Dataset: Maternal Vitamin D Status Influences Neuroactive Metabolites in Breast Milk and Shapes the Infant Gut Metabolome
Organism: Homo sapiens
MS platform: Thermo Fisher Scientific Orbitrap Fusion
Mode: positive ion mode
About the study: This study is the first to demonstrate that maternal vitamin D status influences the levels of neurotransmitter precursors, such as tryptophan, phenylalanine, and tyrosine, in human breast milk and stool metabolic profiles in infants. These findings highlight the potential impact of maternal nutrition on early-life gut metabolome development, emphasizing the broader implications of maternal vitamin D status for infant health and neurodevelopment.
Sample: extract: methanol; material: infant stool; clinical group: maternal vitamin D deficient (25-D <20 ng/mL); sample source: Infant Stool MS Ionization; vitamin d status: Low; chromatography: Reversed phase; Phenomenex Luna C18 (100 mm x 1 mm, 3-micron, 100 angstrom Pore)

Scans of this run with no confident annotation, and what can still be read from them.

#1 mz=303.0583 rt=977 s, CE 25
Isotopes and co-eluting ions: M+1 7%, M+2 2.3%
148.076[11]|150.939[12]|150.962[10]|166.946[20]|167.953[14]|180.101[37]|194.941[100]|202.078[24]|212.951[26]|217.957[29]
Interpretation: Likely inorganic or metal-containing ion. (p = 0.80)

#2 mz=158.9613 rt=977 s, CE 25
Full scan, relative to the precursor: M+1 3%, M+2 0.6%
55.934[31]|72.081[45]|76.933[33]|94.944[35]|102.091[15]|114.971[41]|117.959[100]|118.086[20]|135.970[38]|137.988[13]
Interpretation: Likely inorganic or metal-containing ion. (p = 0.80)

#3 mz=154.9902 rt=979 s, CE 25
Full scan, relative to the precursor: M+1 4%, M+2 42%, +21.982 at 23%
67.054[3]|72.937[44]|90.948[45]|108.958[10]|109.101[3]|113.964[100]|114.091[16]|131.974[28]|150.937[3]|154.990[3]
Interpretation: Likely inorganic or metal-containing ion. (p = 0.80)

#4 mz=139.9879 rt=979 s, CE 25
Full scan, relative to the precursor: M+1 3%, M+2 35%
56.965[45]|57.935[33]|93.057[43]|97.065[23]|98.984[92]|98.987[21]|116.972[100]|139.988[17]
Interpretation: Likely inorganic or metal-containing ion. (p = 0.80)

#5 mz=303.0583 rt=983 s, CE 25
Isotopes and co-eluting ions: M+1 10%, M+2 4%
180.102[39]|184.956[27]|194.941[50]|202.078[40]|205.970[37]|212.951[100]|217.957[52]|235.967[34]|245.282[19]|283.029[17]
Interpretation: Likely inorganic or metal-containing ion. (p = 0.80)

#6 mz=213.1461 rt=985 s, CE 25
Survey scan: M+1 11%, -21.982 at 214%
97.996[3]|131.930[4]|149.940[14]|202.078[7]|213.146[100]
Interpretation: Likely inorganic or metal-containing ion. This scan alone may not settle the call. (p = 0.77)

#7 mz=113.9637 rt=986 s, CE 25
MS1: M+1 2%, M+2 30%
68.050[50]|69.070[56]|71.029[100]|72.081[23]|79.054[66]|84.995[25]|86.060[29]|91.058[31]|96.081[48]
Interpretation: Unassigned.

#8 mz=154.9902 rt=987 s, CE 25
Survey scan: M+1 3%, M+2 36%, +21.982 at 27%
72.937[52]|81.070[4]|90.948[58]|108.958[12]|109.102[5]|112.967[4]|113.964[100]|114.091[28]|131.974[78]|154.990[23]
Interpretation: Likely inorganic or metal-containing ion. (p = 0.80)

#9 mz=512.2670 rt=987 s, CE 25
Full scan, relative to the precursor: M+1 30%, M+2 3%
76.039[100] [C2H6NO2+]|133.101[21] [C10H13+]|202.078[51]|270.716[21]|321.258[49] [C24H33+ (C2H9NO7S lost)]|339.269[38] [C24H35O+ (C2H7NO6S lost)]|414.302[69] [C26H40NO3+ (H2O4S lost)]|438.095[22]|489.293[21]|510.128[23]
Interpretation: Best ion formula, uncertain: C26H42NO7S+. Class: Steroids and steroid derivatives. (p = 0.66).
Possible structures for C26H43NO8S [M+H-H2O]+ (probability): 22% CC(CCC(=O)NCC(=O)O)C1CCC2C3C(O)CC4CC(OS(=O)(=O)O)CCC4(C)C3CCC12C; 5% glycochenodeoxycholic acid 7-sulfate, CC(CCC(=O)NCC(=O)O)C1CCC2C3C(OS(=O)(=O)O)CC4CC(O)CCC4(C)C3CCC12C; 3% glycodeoxycholic acid 3-sulfate, CC(CCC(=O)NCC(=O)O)C1CCC2C3CCC4CC(OS(=O)(=O)O)CCC4(C)C3CC(O)C12C; 70% not listed

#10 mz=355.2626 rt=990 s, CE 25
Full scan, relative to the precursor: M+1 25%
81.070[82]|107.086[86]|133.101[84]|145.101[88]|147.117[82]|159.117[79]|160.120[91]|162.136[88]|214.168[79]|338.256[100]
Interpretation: Best ion formula, uncertain: C24H35O2+. Possibly formed in the source. Some main peaks are unassigned, so the spectrum may be mixed.

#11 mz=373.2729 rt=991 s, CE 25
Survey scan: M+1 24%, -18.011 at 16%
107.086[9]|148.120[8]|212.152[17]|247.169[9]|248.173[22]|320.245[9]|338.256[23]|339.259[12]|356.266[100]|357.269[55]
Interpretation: Composition C24H37O3+; not identified further. Some main peaks are unassigned, so the spectrum may be mixed.

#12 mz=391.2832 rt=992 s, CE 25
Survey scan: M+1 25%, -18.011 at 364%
147.117[10] [C11H15+]|149.023[29] [C8H5O3+]|161.132[22] [C12H17+]|213.164[10] [C16H21+ (C8H18O4 lost)]|337.252[26] [C24H33O+ (3 H2O lost)]|338.256[27]|355.263[100] [C24H35O2+ (2 H2O lost)]|356.266[96]|373.273[47] [C24H37O3+ (H2O lost)]|374.277[51]
Interpretation: [M+H-H2O]+ of C24H40O5; probably cholic acid, CC(CCC(=O)O)C1CCC2C3C(O)CC4CC(O)CCC4(C)C3CC(O)C12C or a near isomer. Class: Steroids and steroid derivatives. (p = 0.74).
Possible structures (probability): 18% cholic acid, CC(CCC(=O)O)C1CCC2C3C(O)CC4CC(O)CCC4(C)C3CC(O)C12C as [M+H-H2O]+; 4% CC(CCC(=O)O)C1CCC2C3CCC4CC(O)CCC4(C)C34OC4CC12C as [M+H]+; 4% 3beta-Hydroxy-11-oxo-5beta-cholan-24-oic Acid, CC(CCC(=O)O)C1CCC2C3CCC4CC(O)CCC4(C)C3C(=O)CC12C as [M+H]+; 4% CC(CCC(=O)O)C1CCC2C3C(O)CC4CC(O)CCC4(C)C3C(O)CC12C as [M+H-H2O]+; 4% 3alpha,12alpha,15alpha-Trihydroxy-5beta-cholan-24-oic Acid, CC(CCC(=O)O)C1CC(O)C2C3CCC4CC(O)CCC4(C)C3CC(O)C12C as [M+H-H2O]+; 66% not listed

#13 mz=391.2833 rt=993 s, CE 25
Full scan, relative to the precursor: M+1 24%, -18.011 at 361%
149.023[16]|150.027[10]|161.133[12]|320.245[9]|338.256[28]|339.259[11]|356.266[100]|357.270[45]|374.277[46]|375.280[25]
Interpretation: Best ion formula, uncertain: C24H39O4+. Some main peaks are unassigned, so the spectrum may be mixed.

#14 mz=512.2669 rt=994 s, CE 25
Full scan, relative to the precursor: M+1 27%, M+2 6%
76.039[94] [C2H6NO2+]|145.101[16] [C11H13+]|161.133[16] [C12H17+]|202.078[36]|321.258[46] [C24H33+ (C2H9NO7S lost)]|339.268[68] [C24H35O+ (C2H7NO6S lost)]|340.271[15]|414.301[100] [C26H40NO3+ (H2O4S lost)]|419.226[15] [C24H35O4S+ (C2H7NO3 lost)]|512.270[54] [precursor]
Interpretation: Best ion formula, uncertain: C26H42NO7S+. Class: Steroids and steroid derivatives. (p = 0.66).
Possible structures (probability): 13% CC(CCC(=O)NCC(=O)O)C1CCC2C3C(O)CC4CC(OS(=O)(=O)O)CCC4(C)C3CCC12C as [M+H-H2O]+; 12% CC(CCC(=O)NCC(=O)O)C1CCC2C3CC=C4CC(OS(=O)(=O)O)CCC4(C)C3CCC12C as [M+H]+; 3% glycodeoxycholic acid 3-sulfate, CC(CCC(=O)NCC(=O)O)C1CCC2C3CCC4CC(OS(=O)(=O)O)CCC4(C)C3CC(O)C12C as [M+H-H2O]+; 72% not listed

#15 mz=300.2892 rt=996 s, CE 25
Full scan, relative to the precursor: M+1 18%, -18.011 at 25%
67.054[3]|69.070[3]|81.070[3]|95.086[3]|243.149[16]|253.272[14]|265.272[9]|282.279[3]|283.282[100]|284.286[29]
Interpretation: Composition C18H38NO2+; not identified further. Some main peaks are unassigned, so the spectrum may be mixed.

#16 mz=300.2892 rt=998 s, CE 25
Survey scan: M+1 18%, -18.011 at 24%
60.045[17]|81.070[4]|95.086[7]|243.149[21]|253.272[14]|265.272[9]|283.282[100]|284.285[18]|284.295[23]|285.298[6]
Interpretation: Ion C18H38NO2+, likely [M+H]+ of C18H37NO2; structure open. Some main peaks are unassigned, so the spectrum may be mixed.

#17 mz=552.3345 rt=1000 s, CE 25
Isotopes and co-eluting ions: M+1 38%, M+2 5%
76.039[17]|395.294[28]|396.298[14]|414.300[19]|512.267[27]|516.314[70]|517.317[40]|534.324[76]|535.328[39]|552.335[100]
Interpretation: Neutral losses: H2O to 534.324, 2 H2O to 516.314. Small ions: 76.039 C2H6NO2+.

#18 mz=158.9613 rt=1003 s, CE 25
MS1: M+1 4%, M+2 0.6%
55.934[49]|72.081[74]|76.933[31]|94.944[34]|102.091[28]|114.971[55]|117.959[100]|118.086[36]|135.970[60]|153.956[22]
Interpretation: Likely inorganic or metal-containing ion. (p = 0.80)

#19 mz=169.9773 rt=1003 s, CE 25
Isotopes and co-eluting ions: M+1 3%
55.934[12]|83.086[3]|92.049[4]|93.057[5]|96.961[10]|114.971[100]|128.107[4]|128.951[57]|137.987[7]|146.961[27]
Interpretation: Likely inorganic or metal-containing ion. (p = 0.80)

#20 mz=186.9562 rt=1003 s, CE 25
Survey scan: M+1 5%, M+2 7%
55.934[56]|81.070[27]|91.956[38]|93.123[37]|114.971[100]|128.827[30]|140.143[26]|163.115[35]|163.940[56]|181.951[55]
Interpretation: Likely inorganic or metal-containing ion. (p = 0.65)

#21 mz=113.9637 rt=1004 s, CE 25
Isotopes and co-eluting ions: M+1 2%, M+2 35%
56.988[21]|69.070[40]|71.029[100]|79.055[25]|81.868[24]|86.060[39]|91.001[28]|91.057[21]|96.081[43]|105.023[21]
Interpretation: No confident match or formula.

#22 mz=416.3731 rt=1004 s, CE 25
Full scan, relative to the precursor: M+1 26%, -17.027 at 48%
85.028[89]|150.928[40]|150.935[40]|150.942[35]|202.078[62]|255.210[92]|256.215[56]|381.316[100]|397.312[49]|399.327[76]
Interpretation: Best ion formula, uncertain: C24H50NO4+. This scan alone may not settle the call. Some main peaks are unassigned, so the spectrum may be mixed.

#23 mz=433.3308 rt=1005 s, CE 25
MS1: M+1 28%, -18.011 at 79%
202.078[30]|289.217[41] [C19H29O2+ (C8H16O2 lost)]|353.249[52] [C24H33O2+ (C3H12O2 lost)]|369.315[47] [C26H41O+ (CH2O2 + H2O lost)]|371.259[32] [C24H35O3+ (C3H10O lost)]|393.298[100]|397.310[40] [C27H41O2+ (2 H2O lost)]|415.321[51] [C27H43O3+ (H2O lost)]|425.177[47]|433.332[92] [precursor]
Interpretation: Composition C27H45O4+; not identified further. (p = 0.96).
Possible structures for C27H44O4 [M+H]+ (probability): 13% Rockogenin, CC1CCC2(OC1)OC1CC3C4CCC5CC(O)CCC5(C)C4CC(O)C3(C)C1C2C; 87% not listed

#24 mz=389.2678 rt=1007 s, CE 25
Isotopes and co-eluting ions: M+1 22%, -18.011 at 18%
149.023[28] [C8H5O3+]|271.169[16] [C18H23O2+ (C6H14O2 lost)]|317.226[17] [C24H29+ (H8O4 lost)]|335.237[54] [C24H31O+ (3 H2O lost)]|336.240[46]|353.247[100] [C24H33O2+ (2 H2O lost)]|354.251[90]|371.258[46] [C24H35O3+ (H2O lost)]|372.261[44]|389.268[28] [precursor]
Interpretation: [M+H-H2O]+ of C24H38O5; probably 7-Ketodeoxycholic acid, CC(CCC(=O)O)C1CCC2C3C(=O)CC4CC(O)CCC4(C)C3CC(O)C12C or a near isomer. Class: Steroids and steroid derivatives. (p = 0.75).
Possible structures (probability): 46% 7-Ketodeoxycholic acid, CC(CCC(=O)O)C1CCC2C3C(=O)CC4CC(O)CCC4(C)C3CC(O)C12C as [M+H-H2O]+; 4% CC(CCC(=O)O)C1CCC2C3=CCC4CC(O)CCC4(C)C3=CC(O)C21C as [M+H]+; 50% not listed

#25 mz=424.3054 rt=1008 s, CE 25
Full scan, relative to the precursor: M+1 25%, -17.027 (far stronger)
335.237[25] [C24H31O+ (H11NO4 lost)]|336.240[22]|353.247[100] [C24H33O2+ (H9NO3 lost)]|354.251[61]|371.258[35] [C24H35O3+ (2 H2O + NH3 lost)]|372.261[29]|389.268[45] [C24H37O4+ (H2O + NH3 lost)]|390.272[32]|407.279[20] [C24H39O5+ (NH3 lost)]|408.282[19]
Interpretation: [M+NH4]+ of C24H38O5; best candidate, uncertain: 7-Ketodeoxycholic acid, CC(CCC(=O)O)C1CCC2C3C(=O)CC4CC(O)CCC4(C)C3CC(O)C12C. Class: Steroids and steroid derivatives. (p = 0.61).
Possible structures for C24H38O5 [M+NH4]+ (probability): 61% 7-Ketodeoxycholic acid, CC(CCC(=O)O)C1CCC2C3C(=O)CC4CC(O)CCC4(C)C3CC(O)C12C; 39% not listed

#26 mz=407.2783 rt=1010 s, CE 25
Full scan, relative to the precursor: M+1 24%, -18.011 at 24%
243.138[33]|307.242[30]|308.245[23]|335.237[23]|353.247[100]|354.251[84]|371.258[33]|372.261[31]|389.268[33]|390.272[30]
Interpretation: [M+H]+ of C24H38O5; probably 3-alpha-7-beta-12-keto, CC(CCC(=O)O)C1CCC2C3C(O)CC4CC(O)CCC4(C)C3CC(=O)C12C or a near isomer. Some main peaks are unassigned, so the spectrum may be mixed.

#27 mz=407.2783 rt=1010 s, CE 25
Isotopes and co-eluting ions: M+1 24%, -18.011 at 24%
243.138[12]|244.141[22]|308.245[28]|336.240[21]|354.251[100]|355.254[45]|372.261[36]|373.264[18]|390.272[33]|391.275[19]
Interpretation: Composition C24H39O5+; not identified further. This scan alone may not settle the call. Some main peaks are unassigned, so the spectrum may be mixed.

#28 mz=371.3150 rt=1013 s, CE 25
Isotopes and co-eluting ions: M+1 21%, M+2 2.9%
85.028[68] [C4H5O2+]|101.060[30] [C5H9O2+]|111.044[38] [C6H7O2+]|129.055[65] [C6H9O3+]|130.058[27]|147.065[54] [C6H11O4+]|148.068[24]|337.253[22]|355.263[100]|356.266[22]
Interpretation: Ion C22H43O4+, likely [M+H]+ of C22H42O4; structure open. Class: Fatty Acyls. (p = 0.81).
Possible structures for C22H42O4 [M+H]+ (probability): 18% Di(2-ethylhexyl) adipate, CCCCC(CC)COC(=O)CCCCC(=O)OCC(CC)CCCC; 7% Dioctyl adipate, CCCCCCCCOC(=O)CCCCC(=O)OCCCCCCCC; 75% not listed

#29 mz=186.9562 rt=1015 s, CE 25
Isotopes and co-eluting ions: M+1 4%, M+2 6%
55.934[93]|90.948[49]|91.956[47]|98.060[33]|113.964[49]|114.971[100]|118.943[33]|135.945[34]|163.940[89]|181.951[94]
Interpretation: Likely inorganic or metal-containing ion. (p = 0.80)

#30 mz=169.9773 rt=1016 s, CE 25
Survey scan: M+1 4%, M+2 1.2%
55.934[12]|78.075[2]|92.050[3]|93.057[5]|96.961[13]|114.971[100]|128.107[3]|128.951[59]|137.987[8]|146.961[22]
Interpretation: Likely inorganic or metal-containing ion. (p = 0.80)

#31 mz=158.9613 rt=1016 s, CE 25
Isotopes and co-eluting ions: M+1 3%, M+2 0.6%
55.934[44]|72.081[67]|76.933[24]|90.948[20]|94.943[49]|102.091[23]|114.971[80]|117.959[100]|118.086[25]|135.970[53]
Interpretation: Likely inorganic or metal-containing ion. (p = 0.80)

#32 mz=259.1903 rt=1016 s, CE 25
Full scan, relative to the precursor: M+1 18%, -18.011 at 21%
57.070[18] [C4H9+]|71.086[19] [C5H11+ (C9H16O4 lost)]|83.049[14] [C5H7O+ (C9H20O3 lost)]|101.060[100] [C5H9O2+ (C9H18O2 lost)]|111.044[93] [C6H7O2+ (C8H20O2 lost)]|129.055[98] [C6H9O3+ (C8H18O lost)]|147.065[76] [C6H11O4+ (C8H16 lost)]|194.940[25]|202.078[34]|234.278[14]
Interpretation: [M+H]+ of C14H26O4; probably Mono(2-ethylhexyl) adipate, CCCCC(CC)COC(=O)CCCCC(=O)O or a near isomer. Class: Fatty Acyls. (p = 0.81).
Possible structures for C14H26O4 [M+H]+ (probability): 20% Mono(2-ethylhexyl) adipate, CCCCC(CC)COC(=O)CCCCC(=O)O; 4% Diisobutyl adipate, CC(C)COC(=O)CCCCC(=O)OCC(C)C; 76% not listed

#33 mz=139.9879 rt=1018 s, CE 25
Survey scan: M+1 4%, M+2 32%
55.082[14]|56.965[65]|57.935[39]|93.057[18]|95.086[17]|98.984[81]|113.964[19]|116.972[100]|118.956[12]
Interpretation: Likely inorganic or metal-containing ion. (p = 0.80)

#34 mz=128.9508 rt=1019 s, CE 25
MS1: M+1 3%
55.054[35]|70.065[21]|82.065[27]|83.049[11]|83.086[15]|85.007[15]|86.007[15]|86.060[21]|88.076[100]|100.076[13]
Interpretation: Unassigned.
